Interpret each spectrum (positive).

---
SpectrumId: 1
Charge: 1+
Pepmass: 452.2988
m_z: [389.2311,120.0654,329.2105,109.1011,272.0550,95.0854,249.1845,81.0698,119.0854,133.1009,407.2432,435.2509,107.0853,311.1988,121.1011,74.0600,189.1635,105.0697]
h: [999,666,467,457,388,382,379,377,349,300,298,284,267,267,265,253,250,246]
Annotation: Composition C25H42NO6+; not identified further. This scan alone may not settle the call. RT = 5.1 min.
Peak formulas, by exact mass: m/z 407.2432 C23H35O6+ loss of C2H7N; m/z 389.2311 C23H33O5+ loss of C2H9NO; m/z 249.1845 C16H25O2+; m/z 189.1635 C14H21+; m/z 133.1009 C10H13+; m/z 119.0854 C9H11+; m/z 109.1011 C8H13+; m/z 107.0853 C8H11+; m/z 105.0697 C8H9+; m/z 95.0854 C7H11+; m/z 81.0698 C6H9+

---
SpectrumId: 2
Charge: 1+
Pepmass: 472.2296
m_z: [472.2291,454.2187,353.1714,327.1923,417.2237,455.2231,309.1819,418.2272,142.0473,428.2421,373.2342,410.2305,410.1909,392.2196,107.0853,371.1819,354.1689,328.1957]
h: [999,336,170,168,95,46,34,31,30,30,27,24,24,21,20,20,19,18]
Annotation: Ion C24H35NNaO7+, likely [M+Na]+ of C24H35NO7; structure open. RT = 5.1 min.
Peak formulas, by exact mass: m/z 472.2291 C24H35NNaO7+ precursor; m/z 454.2187 C24H33NNaO6+ loss of H2O; m/z 417.2237 C22H34NaO6+ loss of C2HNO; m/z 410.2305 C23H33NNaO4+ loss of CH2O3; m/z 392.2196 C23H31NNaO3+ loss of CH4O4; m/z 373.2342 C21H34NaO4+ loss of C3HNO3; m/z 371.1819 C20H28NaO5+; m/z 354.1689 C21H24NO4+; m/z 353.1714 C20H26NaO4+; m/z 327.1923 C19H28NaO3+; m/z 309.1819 C19H26NaO2+; m/z 142.0473 C4H9NNaO3+; m/z 107.0853 C8H11+

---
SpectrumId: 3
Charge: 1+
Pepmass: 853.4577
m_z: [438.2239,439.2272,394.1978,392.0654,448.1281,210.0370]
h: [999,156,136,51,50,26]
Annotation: Best ion formula, uncertain: C48H66N2NaO10+. This ion alone may not settle the call. RT = 5.1 min.
Peak formulas, by exact mass: m/z 438.2239 C24H33NNaO5+; m/z 394.1978 C22H29NNaO4+

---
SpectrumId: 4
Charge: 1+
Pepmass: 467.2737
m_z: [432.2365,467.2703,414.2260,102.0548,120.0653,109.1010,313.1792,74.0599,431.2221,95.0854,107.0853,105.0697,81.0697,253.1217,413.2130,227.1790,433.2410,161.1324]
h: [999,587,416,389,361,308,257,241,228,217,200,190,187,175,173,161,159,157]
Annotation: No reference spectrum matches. Formula: undetermined. Neutral losses: H2O + NH3 to 432.2365. Fragments with one fitting formula: 161.1324 C12H17+, 120.0653 C4H10NO3+, 109.1010 C8H13+, 107.0853 C8H11+, 105.0697 C8H9+, 102.0548 C4H8NO2+, 95.0854 C7H11+, 81.0697 C6H9+, 74.0599 C3H8NO+. RT = 5.2 min

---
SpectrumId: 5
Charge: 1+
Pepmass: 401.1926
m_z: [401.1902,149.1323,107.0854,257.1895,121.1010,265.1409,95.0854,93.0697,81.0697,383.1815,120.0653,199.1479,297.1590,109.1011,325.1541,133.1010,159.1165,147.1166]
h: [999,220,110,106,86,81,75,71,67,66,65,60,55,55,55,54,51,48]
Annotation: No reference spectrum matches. Formula: undetermined. Neutral losses: H2O to 383.1815. Fragments with one fitting formula: 159.1165 C12H15+, 149.1323 C11H17+, 147.1166 C11H15+, 133.1010 C10H13+, 120.0653 C4H10NO3+, 109.1011 C8H13+, 107.0854 C8H11+, 95.0854 C7H11+, 93.0697 C7H9+, 81.0697 C6H9+. RT = 5.2 min

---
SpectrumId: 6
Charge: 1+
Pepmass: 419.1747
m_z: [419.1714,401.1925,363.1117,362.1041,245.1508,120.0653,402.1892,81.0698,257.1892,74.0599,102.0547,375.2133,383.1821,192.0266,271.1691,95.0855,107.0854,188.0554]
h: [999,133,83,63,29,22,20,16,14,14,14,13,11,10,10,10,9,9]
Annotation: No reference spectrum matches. Formula: undetermined. Neutral losses: C4H8 to 363.1117. Fragments with one fitting formula: 120.0653 C4H10NO3+, 107.0854 C8H11+, 102.0547 C4H8NO2+, 95.0855 C7H11+, 81.0698 C6H9+, 74.0599 C3H8NO+. RT = 5.2 min

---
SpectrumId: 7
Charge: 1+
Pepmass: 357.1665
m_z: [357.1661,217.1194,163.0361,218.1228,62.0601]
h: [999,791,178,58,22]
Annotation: Ion C19H26NaO5+, likely [M+Na]+ of C19H26O5; structure open. RT = 5.2 min.
Peak formulas, by exact mass: m/z 357.1661 C19H26NaO5+ precursor; m/z 217.1194 C12H18NaO2+; m/z 163.0361 C7H8NaO3+

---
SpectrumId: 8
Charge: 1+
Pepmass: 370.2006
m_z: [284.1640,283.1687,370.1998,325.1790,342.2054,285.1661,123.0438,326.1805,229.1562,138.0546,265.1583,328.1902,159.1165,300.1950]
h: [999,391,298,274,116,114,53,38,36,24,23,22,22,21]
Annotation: Best ion formula, uncertain: C22H28NO4+. RT = 5.2 min.
Peak formulas, by exact mass: m/z 370.1998 C22H28NO4+ precursor; m/z 342.2054 C21H28NO3+ loss of CO; m/z 325.1790 C21H25O3+ loss of CH3NO; m/z 284.1640 C18H22NO2+ loss of C4H6O2; m/z 283.1687 C19H23O2+ loss of C3H5NO2; m/z 123.0438 C7H7O2+

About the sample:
Species: Alternaria
Acquired on: Q Exactive
Preparation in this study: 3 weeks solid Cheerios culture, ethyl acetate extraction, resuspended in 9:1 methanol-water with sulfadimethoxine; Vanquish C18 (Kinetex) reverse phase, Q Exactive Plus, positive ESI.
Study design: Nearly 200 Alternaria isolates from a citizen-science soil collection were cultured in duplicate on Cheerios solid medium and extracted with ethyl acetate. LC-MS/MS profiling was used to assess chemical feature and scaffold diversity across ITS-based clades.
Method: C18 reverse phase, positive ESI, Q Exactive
Extract: ethyl acetate
Material: fungal culture extract
Time: 3 weeks
Dataset: Chemical and Genetic Fungal Diversity
